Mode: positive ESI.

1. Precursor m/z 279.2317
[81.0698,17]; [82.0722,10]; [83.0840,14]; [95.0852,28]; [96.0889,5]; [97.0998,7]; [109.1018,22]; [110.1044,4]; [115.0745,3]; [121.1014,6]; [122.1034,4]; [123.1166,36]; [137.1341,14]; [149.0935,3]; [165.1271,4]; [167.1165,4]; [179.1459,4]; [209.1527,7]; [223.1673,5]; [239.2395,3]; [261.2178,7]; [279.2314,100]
The ion is C18H31O2+. A better scan would help confirm this. Confidence 0.98. Eluted at 6.8 min.
Annotated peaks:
- m/z 279.2314 C18H31O2+ precursor
- m/z 209.1527 C13H21O2+ (loss of C5H10)
- m/z 165.1271 C11H17O+
- m/z 123.1166 C9H15+
- m/z 121.1014 C9H13+
- m/z 115.0745 C6H11O2+
- m/z 109.1018 C8H13+
- m/z 95.0852 C7H11+
- m/z 81.0698 C6H9+

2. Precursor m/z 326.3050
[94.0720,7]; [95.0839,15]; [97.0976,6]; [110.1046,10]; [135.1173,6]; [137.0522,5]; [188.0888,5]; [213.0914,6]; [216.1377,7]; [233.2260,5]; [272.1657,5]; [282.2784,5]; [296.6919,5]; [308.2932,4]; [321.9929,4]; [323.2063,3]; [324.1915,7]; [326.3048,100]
The ion is C20H40NO2+. Eluted at 6.8 min.

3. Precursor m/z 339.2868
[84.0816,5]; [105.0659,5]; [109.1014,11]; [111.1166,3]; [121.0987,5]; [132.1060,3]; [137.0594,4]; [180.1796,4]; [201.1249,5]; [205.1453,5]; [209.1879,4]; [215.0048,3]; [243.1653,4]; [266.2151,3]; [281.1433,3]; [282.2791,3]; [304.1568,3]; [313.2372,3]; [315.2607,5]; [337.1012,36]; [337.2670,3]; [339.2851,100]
Small ions: 111.1166 C8H15+, 109.1014 C8H13+, 84.0816 C5H10N+. Eluted at 6.8 min.

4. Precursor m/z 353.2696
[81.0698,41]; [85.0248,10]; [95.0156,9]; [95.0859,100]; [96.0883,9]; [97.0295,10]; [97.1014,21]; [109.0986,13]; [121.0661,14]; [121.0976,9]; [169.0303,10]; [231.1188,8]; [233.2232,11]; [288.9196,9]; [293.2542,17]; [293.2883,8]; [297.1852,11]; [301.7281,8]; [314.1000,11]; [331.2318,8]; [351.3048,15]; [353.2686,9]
Best ion formula, uncertain: C21H37O4+. Confidence 0.85. Eluted at 6.9 min.
Annotated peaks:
- m/z 353.2686 C21H37O4+ precursor
- m/z 121.0661 C8H9O+
- m/z 97.1014 C7H13+
- m/z 97.0295 C5H5O2+
- m/z 95.0859 C7H11+
- m/z 81.0698 C6H9+

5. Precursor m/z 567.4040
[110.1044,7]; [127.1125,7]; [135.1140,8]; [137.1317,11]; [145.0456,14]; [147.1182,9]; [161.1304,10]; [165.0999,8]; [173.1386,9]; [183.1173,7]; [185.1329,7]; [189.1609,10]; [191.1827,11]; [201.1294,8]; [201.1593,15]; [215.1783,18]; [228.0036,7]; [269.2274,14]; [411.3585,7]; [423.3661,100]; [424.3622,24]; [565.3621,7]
The ion is C36H55O5+. Eluted at 6.9 min.

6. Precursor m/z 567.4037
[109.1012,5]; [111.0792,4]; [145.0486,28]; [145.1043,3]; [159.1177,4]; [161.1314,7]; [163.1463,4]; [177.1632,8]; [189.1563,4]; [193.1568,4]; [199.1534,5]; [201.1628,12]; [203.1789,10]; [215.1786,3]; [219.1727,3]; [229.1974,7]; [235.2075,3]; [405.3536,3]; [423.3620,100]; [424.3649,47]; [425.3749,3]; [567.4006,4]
Best ion formula, uncertain: C36H55O5+. Confidence 0.88. Eluted at 6.9 min.
Possible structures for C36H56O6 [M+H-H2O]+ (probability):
- 0.14 CC1=C(O)C(=O)CC(OC2CC(C)(C)CC3C4=CCC5C6(C)CCC(O)C(C)(CO)C6CCC5(C)C4(C)CCC23C)O1
- 0.86 other
Annotated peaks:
- m/z 567.4006 C36H55O5+ precursor
- m/z 423.3620 C30H47O+
- m/z 203.1789 C15H23+
- m/z 201.1628 C15H21+
- m/z 177.1632 C13H21+
- m/z 161.1314 C12H17+
- m/z 159.1177 C12H15+
- m/z 145.0486 C6H9O4+
- m/z 109.1012 C8H13+

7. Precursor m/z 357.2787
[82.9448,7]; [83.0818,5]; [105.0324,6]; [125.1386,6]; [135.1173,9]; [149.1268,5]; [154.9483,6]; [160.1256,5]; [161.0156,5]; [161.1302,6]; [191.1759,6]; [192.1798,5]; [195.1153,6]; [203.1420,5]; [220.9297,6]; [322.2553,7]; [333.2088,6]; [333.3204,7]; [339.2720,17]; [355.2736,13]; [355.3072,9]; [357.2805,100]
Best ion formula, uncertain: C24H37O2+. Eluted at 6.9 min.

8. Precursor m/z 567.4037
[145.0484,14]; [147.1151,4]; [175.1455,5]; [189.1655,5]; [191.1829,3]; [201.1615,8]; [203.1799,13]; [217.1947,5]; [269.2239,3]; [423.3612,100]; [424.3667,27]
Best ion formula, uncertain: C36H55O5+. Likely class: Prenol lipids. Confidence 0.88. Eluted at 6.9 min.
Possible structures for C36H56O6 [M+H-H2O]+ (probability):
- 0.14 CC1=C(O)C(=O)CC(OC2CC(C)(C)CC3C4=CCC5C6(C)CCC(O)C(C)(CO)C6CCC5(C)C4(C)CCC23C)O1
- 0.86 other
Annotated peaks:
- m/z 423.3612 C30H47O+
- m/z 217.1947 C16H25+
- m/z 203.1799 C15H23+
- m/z 145.0484 C6H9O4+

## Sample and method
Species: Homo sapiens
MS platform: impact
Time: day 18
Material: feces
Clinical group: healthy
Extract: ethanol-water (9:1)
Method: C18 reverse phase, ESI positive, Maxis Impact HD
Dataset: Malawi Legume Study
